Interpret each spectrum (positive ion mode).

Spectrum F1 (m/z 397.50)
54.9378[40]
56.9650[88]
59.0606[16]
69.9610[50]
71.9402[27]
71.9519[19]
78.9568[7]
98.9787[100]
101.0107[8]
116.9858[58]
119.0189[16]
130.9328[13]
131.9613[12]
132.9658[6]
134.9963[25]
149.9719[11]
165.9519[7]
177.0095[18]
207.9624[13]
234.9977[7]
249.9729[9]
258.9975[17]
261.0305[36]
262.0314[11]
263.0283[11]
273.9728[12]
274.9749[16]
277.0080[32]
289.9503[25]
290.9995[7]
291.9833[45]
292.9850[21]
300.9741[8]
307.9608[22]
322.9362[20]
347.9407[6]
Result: Reads as inorganic or metal-containing ion. (p = 0.80). Observed at 305 s.

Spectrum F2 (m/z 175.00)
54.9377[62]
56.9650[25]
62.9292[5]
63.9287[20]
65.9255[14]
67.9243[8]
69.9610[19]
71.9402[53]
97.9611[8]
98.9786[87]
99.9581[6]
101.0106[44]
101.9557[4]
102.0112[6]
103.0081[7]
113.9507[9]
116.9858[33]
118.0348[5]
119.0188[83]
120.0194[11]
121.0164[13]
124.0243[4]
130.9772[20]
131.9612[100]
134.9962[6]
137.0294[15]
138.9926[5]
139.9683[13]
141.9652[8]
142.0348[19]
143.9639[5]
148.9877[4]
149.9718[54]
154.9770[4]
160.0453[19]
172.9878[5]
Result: Reads as inorganic or metal-containing ion. (p = 0.80). Observed at 306 s.

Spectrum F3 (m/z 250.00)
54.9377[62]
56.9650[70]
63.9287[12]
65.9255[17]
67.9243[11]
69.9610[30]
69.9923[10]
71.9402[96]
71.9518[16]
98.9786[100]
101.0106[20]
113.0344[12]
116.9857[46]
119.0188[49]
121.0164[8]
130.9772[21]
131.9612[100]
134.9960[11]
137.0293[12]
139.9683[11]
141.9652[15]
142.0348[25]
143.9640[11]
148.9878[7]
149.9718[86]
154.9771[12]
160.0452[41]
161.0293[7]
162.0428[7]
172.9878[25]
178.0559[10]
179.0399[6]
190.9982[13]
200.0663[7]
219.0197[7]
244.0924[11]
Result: Reads as inorganic or metal-containing ion. (p = 0.80). Observed at 306 s.

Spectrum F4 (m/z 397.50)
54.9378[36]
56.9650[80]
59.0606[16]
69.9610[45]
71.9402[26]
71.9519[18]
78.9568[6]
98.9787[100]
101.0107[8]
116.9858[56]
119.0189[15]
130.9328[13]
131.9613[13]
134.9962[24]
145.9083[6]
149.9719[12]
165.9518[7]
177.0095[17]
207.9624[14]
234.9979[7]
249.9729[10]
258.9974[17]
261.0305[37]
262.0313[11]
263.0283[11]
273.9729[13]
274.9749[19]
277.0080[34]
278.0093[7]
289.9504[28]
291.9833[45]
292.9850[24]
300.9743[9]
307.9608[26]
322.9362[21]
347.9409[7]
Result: Reads as inorganic or metal-containing ion. (p = 0.80). Observed at 306 s.

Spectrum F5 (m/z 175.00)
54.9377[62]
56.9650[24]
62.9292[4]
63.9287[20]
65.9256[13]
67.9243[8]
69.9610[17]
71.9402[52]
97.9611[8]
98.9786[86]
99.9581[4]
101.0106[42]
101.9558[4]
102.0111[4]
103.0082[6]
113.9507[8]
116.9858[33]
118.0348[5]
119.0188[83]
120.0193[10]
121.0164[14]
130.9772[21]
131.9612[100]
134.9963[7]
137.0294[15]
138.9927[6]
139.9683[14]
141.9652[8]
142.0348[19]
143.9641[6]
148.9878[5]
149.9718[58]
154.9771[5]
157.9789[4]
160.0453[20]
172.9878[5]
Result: Reads as inorganic or metal-containing ion. (p = 0.80). Observed at 306 s.

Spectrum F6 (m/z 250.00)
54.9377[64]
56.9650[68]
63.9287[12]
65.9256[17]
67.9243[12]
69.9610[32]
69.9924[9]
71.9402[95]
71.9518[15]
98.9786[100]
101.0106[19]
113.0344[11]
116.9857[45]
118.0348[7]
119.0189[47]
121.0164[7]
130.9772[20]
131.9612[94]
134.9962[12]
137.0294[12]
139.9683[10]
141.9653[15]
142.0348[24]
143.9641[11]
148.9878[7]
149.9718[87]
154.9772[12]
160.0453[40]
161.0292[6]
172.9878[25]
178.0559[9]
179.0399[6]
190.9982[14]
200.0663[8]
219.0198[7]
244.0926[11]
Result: Reads as inorganic or metal-containing ion. (p = 0.80). Observed at 307 s.

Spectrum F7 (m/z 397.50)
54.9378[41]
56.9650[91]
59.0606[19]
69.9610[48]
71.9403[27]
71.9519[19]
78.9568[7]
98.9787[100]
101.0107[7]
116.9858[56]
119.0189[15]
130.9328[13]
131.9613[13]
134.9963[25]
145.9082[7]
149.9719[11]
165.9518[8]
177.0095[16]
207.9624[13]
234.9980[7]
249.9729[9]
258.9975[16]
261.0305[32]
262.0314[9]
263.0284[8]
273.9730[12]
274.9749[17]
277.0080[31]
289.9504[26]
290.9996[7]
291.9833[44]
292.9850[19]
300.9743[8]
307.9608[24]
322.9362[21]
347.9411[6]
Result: Reads as inorganic or metal-containing ion. (p = 0.80). Observed at 307 s.

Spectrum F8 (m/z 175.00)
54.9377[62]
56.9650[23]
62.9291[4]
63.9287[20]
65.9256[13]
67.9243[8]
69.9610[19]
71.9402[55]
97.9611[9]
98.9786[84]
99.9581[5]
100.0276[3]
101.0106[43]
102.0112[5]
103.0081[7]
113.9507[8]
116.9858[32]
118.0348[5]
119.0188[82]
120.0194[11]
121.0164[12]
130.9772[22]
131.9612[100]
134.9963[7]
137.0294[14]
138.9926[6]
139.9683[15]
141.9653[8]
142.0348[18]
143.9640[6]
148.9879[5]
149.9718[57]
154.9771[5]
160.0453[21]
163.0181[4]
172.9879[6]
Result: Reads as inorganic or metal-containing ion. (p = 0.80). Observed at 307 s.

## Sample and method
Species named by the depositors: Air samples (PM2.5)
Mass spectrometer: Q Exactive HF-X
Extract: water (water-soluble organic compounds)
Material: PM2.5 air particulate
Data set: MCOH LC-Orbitrap HRMS ESI+ WSOC Dataset
MassIVE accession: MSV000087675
